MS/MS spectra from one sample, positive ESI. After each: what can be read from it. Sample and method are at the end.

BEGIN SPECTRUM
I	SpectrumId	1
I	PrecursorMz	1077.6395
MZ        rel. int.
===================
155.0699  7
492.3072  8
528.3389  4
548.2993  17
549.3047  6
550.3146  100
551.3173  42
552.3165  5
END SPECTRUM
Best ion formula, uncertain: C62H90N2NaO12+. Some main peaks are unassigned, so the spectrum may be mixed. Retention 532 s.

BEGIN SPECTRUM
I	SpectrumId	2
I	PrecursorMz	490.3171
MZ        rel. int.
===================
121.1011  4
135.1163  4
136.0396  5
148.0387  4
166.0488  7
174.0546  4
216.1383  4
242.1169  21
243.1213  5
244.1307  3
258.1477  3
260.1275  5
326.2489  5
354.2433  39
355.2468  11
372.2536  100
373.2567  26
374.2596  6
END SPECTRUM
Ion C28H44NO6+, likely [M+H]+ of C28H43NO6; structure open. (p = 0.81). Retention 515 s.
Fragment ions: 372.2536 C23H34NO3+; 354.2433 C23H32NO2+; 326.2489 C22H32NO+; 260.1275 C15H18NO3+; 242.1169 C15H16NO2+; 166.0488 C8H8NO3+; 148.0387 C8H6NO2+; 136.0396 C7H6NO2+; 121.1011 C9H13+

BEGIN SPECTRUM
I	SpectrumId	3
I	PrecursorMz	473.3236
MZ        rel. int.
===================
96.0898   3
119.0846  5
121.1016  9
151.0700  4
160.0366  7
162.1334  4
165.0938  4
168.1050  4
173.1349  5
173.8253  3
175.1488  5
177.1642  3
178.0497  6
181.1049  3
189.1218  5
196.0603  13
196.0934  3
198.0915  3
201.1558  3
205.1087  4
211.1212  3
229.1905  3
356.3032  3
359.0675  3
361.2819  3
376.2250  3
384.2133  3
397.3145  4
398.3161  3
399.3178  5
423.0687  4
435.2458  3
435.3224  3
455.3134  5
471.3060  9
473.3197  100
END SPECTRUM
The ion is C27H46NaO5+. This ion alone may not settle the call. Retention 516 s.

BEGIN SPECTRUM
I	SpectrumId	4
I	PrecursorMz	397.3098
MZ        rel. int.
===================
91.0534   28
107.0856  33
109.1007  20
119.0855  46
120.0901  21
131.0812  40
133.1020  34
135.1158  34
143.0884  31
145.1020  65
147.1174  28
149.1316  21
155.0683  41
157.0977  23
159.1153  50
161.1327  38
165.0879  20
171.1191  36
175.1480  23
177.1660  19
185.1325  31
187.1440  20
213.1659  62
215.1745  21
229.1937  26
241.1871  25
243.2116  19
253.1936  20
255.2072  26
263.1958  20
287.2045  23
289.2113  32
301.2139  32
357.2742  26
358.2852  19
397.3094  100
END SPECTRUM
The ion is C27H41O2+. Retention 511 s.

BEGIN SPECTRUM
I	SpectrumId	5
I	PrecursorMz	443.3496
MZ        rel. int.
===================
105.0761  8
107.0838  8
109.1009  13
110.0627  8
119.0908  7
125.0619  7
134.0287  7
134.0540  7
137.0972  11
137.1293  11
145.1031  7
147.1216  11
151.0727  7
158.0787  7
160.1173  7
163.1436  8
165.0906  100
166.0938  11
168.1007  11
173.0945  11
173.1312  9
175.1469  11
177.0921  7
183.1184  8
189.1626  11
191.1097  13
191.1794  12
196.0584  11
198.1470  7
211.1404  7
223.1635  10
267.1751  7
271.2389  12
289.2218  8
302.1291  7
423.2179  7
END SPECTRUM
Best ion formula, uncertain: C29H47O3+. This scan alone may not settle the call. (p = 0.77). Retention 536 s.
Ranked candidates for C29H48O4 [M+H-H2O]+: 13'-carboxy-alpha-tocopherol, Cc1c(C)c2c(c(C)c1O)CCC(C)(CCCC(C)CCCC(C)CCCC(C)C(=O)O)O2 (0.16); other (0.84)
Fragment ions: 191.1794 C14H23+; 189.1626 C14H21+; 175.1469 C13H19+; 173.1312 C13H17+; 173.0945 C12H13O+; 165.0906 C10H13O2+; 109.1009 C8H13+

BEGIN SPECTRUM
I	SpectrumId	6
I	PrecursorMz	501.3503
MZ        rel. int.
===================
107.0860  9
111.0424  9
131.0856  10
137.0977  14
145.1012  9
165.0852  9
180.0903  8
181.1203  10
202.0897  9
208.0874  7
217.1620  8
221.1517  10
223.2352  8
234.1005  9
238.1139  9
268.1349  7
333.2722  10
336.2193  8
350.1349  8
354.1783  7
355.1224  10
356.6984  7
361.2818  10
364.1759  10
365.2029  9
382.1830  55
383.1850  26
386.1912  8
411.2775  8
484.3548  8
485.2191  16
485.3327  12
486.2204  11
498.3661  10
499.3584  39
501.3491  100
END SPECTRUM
Low-mass fragments fit 145.1012 C11H13+, 131.0856 C10H11+, 107.0860 C8H11+. Retention 537 s.

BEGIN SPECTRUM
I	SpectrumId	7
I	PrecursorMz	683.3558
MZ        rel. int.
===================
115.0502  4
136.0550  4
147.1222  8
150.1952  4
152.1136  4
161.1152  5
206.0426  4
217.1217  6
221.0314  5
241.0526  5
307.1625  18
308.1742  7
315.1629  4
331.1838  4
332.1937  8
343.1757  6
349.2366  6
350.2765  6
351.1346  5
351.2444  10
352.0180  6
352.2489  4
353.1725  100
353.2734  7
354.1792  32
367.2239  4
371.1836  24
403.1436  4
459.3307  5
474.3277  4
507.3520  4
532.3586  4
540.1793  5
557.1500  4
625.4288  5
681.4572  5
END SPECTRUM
Best ion formula, uncertain: C40H52NaO8+. (p = 0.81). Retention 520 s.
Fragment ions: 343.1757 C17H27O7+; 217.1217 C14H17O2+

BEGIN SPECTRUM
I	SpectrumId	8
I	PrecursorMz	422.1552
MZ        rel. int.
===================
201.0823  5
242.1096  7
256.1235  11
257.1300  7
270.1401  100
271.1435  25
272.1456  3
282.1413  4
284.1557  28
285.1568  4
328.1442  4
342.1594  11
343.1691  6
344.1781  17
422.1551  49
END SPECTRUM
[M+H]+ of C20H24FN3O4S; a weak lead is CC(C)c1nc(N(C)S(C)(=O)=O)nc(-c2ccc(F)cc2)c1C=CC1OCCO1 or something close to it. (p = 0.52). Retention 508 s.
Fragment ions: 422.1551 C20H25FN3O4S+ (precursor); 344.1781 C19H23FN3O2+; 342.1594 C19H21FN3O2+; 284.1557 C17H19FN3+; 270.1401 C16H17FN3+; 256.1235 C15H15FN3+; 201.0823 C12H10FN2+

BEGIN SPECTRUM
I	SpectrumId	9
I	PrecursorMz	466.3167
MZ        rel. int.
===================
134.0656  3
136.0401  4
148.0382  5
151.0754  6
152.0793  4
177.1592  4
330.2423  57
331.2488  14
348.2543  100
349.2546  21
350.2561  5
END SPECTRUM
Ion C26H44NO6+, likely [M+H]+ of C26H43NO6; structure open. Class: Benzene and substituted derivatives. (p = 0.77). Retention 531 s.
Fragment ions: 349.2546 C25H33O+; 348.2543 C21H34NO3+; 331.2488 C18H35O5+; 330.2423 C21H32NO2+; 151.0754 C9H11O2+; 148.0382 C8H6NO2+

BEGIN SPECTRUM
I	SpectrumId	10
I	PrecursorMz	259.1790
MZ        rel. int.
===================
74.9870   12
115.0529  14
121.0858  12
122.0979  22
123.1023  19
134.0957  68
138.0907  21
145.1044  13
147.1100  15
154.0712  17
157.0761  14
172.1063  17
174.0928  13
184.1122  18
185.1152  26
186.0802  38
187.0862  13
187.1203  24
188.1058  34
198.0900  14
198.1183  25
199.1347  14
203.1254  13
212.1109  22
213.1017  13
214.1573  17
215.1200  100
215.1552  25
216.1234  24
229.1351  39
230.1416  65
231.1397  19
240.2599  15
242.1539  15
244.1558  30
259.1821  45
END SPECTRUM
The ion is C16H23N2O+. This scan alone may not settle the call. Retention 517 s.

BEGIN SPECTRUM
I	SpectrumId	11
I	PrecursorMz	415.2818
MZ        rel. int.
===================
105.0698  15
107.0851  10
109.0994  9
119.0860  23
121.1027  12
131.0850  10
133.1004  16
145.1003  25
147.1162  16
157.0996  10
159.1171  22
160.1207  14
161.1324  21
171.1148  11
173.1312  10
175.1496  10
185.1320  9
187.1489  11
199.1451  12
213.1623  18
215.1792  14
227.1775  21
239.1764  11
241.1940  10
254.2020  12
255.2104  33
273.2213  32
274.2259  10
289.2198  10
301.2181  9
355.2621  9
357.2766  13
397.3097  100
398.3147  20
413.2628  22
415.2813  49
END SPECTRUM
The ion is C24H40NaO4+. Class: Steroids and steroid derivatives. (p = 1.00). Retention 509 s.
Fragment ions: 415.2813 C24H40NaO4+ (precursor); 273.2213 C19H29O+; 255.2104 C19H27+; 215.1792 C16H23+; 187.1489 C14H19+; 185.1320 C14H17+; 173.1312 C13H17+; 161.1324 C12H17+; 159.1171 C12H15+; 147.1162 C11H15+; 145.1003 C11H13+; 133.1004 C10H13+; 131.0850 C10H11+; 119.0860 C9H11+; 107.0851 C8H11+; 105.0698 C8H9+

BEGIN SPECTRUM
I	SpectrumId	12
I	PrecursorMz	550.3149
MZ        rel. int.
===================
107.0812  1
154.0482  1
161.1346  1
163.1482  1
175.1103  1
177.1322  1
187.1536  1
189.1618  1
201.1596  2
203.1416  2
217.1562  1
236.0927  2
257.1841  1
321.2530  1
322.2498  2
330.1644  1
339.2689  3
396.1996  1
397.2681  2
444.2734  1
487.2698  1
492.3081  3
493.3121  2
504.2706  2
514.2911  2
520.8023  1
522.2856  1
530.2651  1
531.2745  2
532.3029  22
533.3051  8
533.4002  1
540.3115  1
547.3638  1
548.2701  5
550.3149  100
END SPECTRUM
Best ion formula, uncertain: C31H45NNaO6+. (p = 0.57). Retention 529 s.
Fragment ions: 550.3149 C31H45NNaO6+ (precursor); 532.3029 C31H43NNaO5+; 522.2856 C29H41NNaO6+; 504.2706 C29H39NNaO5+; 397.2681 C24H38NaO3+; 339.2689 C24H35O+; 330.1644 C17H25NNaO4+; 236.0927 C12H14NO4+; 217.1562 C13H22NaO+; 163.1482 C12H19+

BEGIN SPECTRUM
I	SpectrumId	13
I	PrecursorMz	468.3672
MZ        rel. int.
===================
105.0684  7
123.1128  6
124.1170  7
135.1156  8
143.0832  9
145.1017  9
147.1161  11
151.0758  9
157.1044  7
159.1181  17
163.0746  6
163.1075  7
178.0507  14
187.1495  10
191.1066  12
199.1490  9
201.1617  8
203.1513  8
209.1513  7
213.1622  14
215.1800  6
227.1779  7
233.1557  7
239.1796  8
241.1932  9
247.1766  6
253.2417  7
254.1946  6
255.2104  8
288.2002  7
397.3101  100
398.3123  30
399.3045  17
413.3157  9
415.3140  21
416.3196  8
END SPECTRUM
Likely trihydroxycholestanoic acid, CC(CCCC(C)C1CCC2C3C(O)CC4CC(O)CCC4(C)C3CC(O)C12C)C(=O)O or a close isomer (C27H46O5, [M+NH4]+). Class: Steroids and steroid derivatives. (p = 0.82). Retention 516 s.
Ranked candidates for C27H46O5 [M+NH4]+: CCC1C(O)C2C(CC(O)C3(C)C(C(C)CC(C)C(=O)O)CCC23)C2(C)CCC(O)CC12 (0.08); trihydroxycholestanoic acid, CC(CCCC(C)C1CCC2C3C(O)CC4CC(O)CCC4(C)C3CC(O)C12C)C(=O)O (0.07); 1beta,3alpha,7alpha-trihydroxy-5beta-cholestan-26-oic acid, CC(CCCC(C)C1CCC2C3C(O)CC4CC(O)CC(O)C4(C)C3CCC12C)C(=O)O (0.04); CCCC1C(O)C2C(CC(O)C3(C)C(C(C)CCC(=O)O)CCC23)C2(C)CCC(O)CC12 (0.04); CC(CCCC(C)C1CC(O)C2C3C(O)CC4CC(O)CCC4(C)C3CCC12C)C(=O)O (0.03); other (0.74)
Fragment ions: 397.3101 C27H41O2+; 255.2104 C19H27+; 241.1932 C18H25+; 239.1796 C18H23+; 227.1779 C17H23+; 215.1800 C16H23+; 213.1622 C16H21+; 201.1617 C15H21+; 199.1490 C15H19+; 191.1066 C12H15O2+; 178.0507 C9H8NO3+; 163.0746 C10H11O2+; 151.0758 C9H11O2+; 147.1161 C11H15+; 145.1017 C11H13+; 135.1156 C10H15+; 105.0684 C8H9+

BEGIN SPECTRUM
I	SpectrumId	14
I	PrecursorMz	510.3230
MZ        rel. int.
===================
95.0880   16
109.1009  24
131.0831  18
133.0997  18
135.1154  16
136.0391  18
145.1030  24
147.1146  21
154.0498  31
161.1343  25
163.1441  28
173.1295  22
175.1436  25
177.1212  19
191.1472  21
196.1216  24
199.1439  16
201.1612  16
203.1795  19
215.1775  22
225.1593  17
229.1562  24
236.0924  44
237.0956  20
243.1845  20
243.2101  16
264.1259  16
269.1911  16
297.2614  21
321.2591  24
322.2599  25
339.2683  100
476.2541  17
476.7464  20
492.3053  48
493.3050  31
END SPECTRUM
Best ion formula, uncertain: C31H44NO5+. This scan alone may not settle the call. Retention 528 s.

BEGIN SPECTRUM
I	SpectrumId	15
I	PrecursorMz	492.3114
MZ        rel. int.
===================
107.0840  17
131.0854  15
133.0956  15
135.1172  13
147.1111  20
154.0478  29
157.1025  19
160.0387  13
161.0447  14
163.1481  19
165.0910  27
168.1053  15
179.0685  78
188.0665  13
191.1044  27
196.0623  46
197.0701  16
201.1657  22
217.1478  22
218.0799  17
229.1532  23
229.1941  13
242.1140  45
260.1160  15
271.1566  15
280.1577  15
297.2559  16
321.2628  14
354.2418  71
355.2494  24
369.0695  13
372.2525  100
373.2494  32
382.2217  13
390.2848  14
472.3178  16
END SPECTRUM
Low-mass fragments fit 163.1481 C12H19+, 135.1172 C10H15+, 133.0956 C5H13N2O2+, 131.0854 C10H11+. Retention 527 s.

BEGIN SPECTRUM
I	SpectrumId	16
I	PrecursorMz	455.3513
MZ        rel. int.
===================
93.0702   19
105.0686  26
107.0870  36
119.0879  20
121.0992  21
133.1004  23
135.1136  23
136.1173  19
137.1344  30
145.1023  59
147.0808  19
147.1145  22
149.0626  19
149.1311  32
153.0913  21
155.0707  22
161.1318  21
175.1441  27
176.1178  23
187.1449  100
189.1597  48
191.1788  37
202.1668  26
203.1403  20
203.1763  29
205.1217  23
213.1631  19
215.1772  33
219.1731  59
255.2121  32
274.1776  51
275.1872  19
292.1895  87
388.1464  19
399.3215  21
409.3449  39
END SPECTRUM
The ion is C30H47O3+. Some main peaks are unassigned, so the spectrum may be mixed. Retention 534 s.

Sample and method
Organisms in the study include: Homo sapiens, Rattus norvegicus
Acquired on: maXis
Preparation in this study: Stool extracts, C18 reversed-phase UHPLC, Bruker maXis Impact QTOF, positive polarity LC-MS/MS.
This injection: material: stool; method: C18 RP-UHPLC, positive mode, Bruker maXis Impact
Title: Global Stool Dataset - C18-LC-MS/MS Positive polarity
